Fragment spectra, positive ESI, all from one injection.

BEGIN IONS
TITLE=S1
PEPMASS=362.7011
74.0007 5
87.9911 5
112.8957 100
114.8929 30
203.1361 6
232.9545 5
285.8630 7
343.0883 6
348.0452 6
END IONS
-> Likely inorganic or metal-containing ion. Confidence 0.65. Elutes at 2.2 min.

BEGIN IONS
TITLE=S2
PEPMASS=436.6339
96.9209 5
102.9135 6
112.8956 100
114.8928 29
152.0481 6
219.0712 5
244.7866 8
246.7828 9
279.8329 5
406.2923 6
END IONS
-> Likely inorganic or metal-containing ion. Confidence 0.80. Elutes at 2.3 min.

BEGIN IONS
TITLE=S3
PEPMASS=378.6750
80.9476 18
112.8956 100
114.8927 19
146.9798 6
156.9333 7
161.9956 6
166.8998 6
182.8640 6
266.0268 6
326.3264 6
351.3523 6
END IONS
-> Likely inorganic or metal-containing ion. Confidence 0.65. Elutes at 2.3 min.

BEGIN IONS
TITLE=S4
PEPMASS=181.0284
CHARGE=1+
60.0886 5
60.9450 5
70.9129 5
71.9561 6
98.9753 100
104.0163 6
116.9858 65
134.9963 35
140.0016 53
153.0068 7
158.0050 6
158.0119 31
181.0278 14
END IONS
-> Reads as calcium adduct ion (CaC6H9N2O2+). Confidence 0.89. Elutes at 2.3 min.

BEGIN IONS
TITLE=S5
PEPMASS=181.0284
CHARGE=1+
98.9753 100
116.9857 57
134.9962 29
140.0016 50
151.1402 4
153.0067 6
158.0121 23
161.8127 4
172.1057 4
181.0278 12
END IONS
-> Reads as calcium adduct ion (CaC6H9N2O2+). Confidence 0.89. Elutes at 2.4 min.

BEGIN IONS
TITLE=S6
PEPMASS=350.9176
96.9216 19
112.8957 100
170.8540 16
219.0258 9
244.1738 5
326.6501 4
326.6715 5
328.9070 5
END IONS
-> Likely inorganic or metal-containing ion. Confidence 0.80. Elutes at 2.4 min.

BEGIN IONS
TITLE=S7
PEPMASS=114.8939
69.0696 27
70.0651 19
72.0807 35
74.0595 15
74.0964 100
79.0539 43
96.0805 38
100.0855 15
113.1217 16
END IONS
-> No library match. No confident formula. Elutes at 2.4 min.

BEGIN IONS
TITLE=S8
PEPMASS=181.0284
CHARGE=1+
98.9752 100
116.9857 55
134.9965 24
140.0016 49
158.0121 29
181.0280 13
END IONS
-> Reads as calcium adduct ion (CaC6H9N2O2+). Confidence 0.89. Elutes at 2.5 min.

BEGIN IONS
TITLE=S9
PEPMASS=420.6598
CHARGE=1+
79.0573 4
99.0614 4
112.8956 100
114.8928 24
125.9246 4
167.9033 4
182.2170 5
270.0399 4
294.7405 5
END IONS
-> Likely inorganic or metal-containing ion. Confidence 0.65. Elutes at 2.5 min.

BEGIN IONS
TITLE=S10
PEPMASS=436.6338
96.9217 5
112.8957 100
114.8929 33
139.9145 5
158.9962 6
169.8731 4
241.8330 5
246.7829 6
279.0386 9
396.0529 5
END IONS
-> Likely inorganic or metal-containing ion. Confidence 0.80. Elutes at 2.5 min.

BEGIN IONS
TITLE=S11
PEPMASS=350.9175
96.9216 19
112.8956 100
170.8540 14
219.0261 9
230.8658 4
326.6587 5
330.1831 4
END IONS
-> Likely inorganic or metal-containing ion. Confidence 0.80. Elutes at 2.5 min.

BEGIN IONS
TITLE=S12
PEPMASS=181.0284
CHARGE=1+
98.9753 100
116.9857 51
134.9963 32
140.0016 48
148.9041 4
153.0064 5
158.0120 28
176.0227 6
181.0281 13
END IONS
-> Reads as calcium adduct ion (CaC6H9N2O2+). Confidence 0.89. Elutes at 2.6 min.

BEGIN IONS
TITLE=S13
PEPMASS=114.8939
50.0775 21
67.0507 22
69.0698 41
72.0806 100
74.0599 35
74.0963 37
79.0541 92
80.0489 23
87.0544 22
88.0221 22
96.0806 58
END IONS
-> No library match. No confident formula. Elutes at 2.6 min.

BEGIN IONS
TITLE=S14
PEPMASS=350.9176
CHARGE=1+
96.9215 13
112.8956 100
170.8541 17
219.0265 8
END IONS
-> Likely inorganic or metal-containing ion. Confidence 0.80. Elutes at 2.6 min.

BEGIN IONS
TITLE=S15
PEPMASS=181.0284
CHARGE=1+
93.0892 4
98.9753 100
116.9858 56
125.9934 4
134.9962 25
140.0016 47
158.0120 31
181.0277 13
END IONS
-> Reads as calcium adduct ion (CaC6H9N2O2+). Confidence 0.89. Elutes at 2.6 min.

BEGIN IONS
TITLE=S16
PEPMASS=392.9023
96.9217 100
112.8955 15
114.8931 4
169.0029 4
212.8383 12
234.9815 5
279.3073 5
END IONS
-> Likely inorganic or metal-containing ion. Confidence 0.80. Elutes at 2.7 min.

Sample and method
Acquired on: Thermo Fusion
This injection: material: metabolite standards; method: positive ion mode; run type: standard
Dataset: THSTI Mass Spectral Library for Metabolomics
